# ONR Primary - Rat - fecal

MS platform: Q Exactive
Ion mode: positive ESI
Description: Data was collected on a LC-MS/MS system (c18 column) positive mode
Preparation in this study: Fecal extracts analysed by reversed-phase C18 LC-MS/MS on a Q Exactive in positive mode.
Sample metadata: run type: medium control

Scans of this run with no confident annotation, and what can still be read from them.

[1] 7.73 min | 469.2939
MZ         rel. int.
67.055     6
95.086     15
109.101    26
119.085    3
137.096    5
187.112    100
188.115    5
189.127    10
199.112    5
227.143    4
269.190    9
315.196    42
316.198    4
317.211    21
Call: Tentative composition C29H41O5+.
Peaks: m/z 67.055 C5H7+ | m/z 95.086 C7H11+ | m/z 109.101 C8H13+ | m/z 137.096 C9H13O+ | m/z 187.112 C13H15O+ | m/z 189.127 C13H17O+ | m/z 199.112 C14H15O+ | m/z 269.190 C19H25O+ | m/z 315.196 C20H27O3+ (loss of C9H14O2) | m/z 317.211 C20H29O3+ (loss of C9H12O2)

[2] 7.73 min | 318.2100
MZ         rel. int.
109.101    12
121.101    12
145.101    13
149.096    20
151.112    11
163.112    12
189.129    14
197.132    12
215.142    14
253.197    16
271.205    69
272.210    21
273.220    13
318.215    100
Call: By mass alone: 109.101 C8H13+. No confident formula. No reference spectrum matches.

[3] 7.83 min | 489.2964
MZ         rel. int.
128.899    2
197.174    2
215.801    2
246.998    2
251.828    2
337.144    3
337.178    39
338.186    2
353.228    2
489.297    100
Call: C30H42NaO4+; most likely C30H42O4 as [M+Na]+. No structure assigned. This ion alone may not settle the call.
Peaks: m/z 337.178 C20H26NaO3+ (loss of C10H16O) | m/z 489.297 C30H42NaO4+ precursor

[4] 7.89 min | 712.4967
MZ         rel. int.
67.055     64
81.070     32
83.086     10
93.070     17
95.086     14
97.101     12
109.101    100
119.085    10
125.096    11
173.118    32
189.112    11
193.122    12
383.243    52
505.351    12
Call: By mass alone: 173.118 C9H17O3+, 125.096 C8H13O+, 119.085 C9H11+, 109.101 C8H13+, 97.101 C7H13+, 95.086 C7H11+, 93.070 C7H9+, 83.086 C6H11+, 81.070 C6H9+, 67.055 C5H7+. Ranked ion formulas (unconfirmed): C39H70NO10+ (86% of fragment height). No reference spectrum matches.

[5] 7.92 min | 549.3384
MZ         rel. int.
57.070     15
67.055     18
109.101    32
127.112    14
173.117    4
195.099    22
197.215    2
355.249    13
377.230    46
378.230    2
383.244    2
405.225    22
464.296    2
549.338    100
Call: By mass alone: 173.117 C9H17O3+, 127.112 C8H15O+, 109.101 C8H13+, 67.055 C5H7+, 57.070 C4H9+. No confident formula. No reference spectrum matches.

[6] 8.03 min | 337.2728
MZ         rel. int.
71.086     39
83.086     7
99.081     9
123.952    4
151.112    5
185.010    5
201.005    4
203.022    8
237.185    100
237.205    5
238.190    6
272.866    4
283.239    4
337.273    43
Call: Tentative composition C21H37O3+.
Peaks: m/z 71.086 C5H11+ | m/z 83.086 C6H11+ | m/z 99.081 C6H11O+ | m/z 151.112 C10H15O+ (loss of C11H22O2) | m/z 237.185 C15H25O2+ (loss of C6H12O) | m/z 337.273 C21H37O3+ precursor

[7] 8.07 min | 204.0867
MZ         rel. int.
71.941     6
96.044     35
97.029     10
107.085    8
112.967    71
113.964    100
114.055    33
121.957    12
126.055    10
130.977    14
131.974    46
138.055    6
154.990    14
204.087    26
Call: Tentative composition C9H18NS2+. This scan alone may not settle the call. Much of the strong signal is not assigned to this ion.

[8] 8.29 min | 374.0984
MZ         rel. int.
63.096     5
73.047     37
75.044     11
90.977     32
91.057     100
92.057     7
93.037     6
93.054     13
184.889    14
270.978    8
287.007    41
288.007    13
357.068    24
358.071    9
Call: By mass alone: 93.054 C3H9O3+, 75.044 C3H7O2+. No confident formula. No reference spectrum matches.

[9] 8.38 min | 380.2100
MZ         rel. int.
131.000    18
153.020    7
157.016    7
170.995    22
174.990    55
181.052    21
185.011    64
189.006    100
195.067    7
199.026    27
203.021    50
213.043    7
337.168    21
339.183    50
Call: Reads as metal adduct ion.

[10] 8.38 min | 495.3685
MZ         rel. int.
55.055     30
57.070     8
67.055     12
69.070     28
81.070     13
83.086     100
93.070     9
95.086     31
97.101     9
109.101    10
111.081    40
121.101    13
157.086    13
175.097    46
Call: By mass alone: 157.086 C8H13O3+, 121.101 C9H13+, 111.081 C7H11O+, 97.101 C7H13+, 95.086 C7H11+, 93.070 C7H9+, 83.086 C6H11+, 81.070 C6H9+, 69.070 C5H9+, 67.055 C5H7+, 57.070 C4H9+. Ranked ion formulas (unconfirmed): C29H51O6+ (85% of fragment height). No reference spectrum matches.

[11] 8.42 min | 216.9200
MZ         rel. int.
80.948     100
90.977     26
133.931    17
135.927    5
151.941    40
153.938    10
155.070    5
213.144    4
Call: Reads as inorganic or metal-containing ion.

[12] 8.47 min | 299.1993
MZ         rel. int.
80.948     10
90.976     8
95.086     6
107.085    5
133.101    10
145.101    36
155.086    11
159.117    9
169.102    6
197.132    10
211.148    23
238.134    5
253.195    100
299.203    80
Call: Losses from the precursor: CH2O2 to 253.195. Ranked ion formulas (unconfirmed): C20H27O2+ (75% of fragment height). Under C20H27O2+: main product ions: 253.195 C19H25+, 211.148 C16H19+, 197.132 C15H17+, 169.102 C13H13+, 159.117 C12H15+, 155.086 C12H11+, 145.101 C11H13+, 133.101 C10H13+, 107.085 C8H11+, 95.086 C7H11+. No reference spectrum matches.

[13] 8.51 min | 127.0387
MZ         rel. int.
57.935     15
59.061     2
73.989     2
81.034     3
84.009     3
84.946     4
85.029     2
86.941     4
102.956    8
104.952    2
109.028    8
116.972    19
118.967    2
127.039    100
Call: Ion formula C6H7O3+; adduct and structure open.

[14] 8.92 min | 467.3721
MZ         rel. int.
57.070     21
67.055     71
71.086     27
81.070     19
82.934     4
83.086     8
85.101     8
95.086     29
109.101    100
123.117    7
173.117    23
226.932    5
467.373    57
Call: Tentative composition C28H51O5+.
Peaks: m/z 57.070 C4H9+ | m/z 67.055 C5H7+ | m/z 71.086 C5H11+ | m/z 81.070 C6H9+ | m/z 83.086 C6H11+ | m/z 85.101 C6H13+ | m/z 95.086 C7H11+ | m/z 109.101 C8H13+ | m/z 123.117 C9H15+ | m/z 173.117 C9H17O3+ | m/z 467.373 C28H51O5+ precursor

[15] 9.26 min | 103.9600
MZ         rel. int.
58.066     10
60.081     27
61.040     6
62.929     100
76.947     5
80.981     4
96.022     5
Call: Reads as inorganic or metal-containing ion.

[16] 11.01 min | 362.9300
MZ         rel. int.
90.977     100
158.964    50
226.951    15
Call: Probably not a sample metabolite as such: salt cluster ion, C2H9O10SNa6+.

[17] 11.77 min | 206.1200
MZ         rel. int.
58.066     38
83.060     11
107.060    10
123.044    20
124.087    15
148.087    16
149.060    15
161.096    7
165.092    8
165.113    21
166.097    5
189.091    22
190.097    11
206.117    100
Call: By mass alone: 165.092 C10H13O2+, 58.066 C3H8N+. No confident formula. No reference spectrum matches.

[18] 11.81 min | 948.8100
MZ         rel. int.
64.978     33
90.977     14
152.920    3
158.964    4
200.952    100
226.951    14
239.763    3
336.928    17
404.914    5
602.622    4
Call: Probably not a sample metabolite as such: salt cluster ion, C12H14N2O28Na12K+.

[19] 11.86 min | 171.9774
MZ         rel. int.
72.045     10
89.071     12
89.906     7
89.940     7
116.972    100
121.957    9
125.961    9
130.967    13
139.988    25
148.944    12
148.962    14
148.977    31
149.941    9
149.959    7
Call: Reads as inorganic or metal-containing ion.

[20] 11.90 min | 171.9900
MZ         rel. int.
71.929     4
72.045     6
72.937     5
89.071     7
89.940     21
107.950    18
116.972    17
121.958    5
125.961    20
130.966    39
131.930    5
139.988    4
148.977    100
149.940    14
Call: Reads as inorganic or metal-containing ion.

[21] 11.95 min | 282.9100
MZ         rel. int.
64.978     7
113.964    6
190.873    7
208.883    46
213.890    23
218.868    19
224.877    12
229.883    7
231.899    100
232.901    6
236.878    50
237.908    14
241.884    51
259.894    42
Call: Reads as inorganic or metal-containing ion.

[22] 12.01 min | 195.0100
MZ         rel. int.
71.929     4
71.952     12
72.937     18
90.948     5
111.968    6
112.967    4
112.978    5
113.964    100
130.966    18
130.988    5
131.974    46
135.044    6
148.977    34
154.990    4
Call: Reads as inorganic or metal-containing ion.

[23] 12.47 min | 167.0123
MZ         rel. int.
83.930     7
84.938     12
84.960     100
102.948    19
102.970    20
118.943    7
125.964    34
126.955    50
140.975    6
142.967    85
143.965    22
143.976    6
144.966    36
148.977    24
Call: Reads as inorganic or metal-containing ion.

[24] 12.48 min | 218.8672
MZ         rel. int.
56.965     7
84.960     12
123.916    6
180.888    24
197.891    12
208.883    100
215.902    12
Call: Reads as inorganic or metal-containing ion.
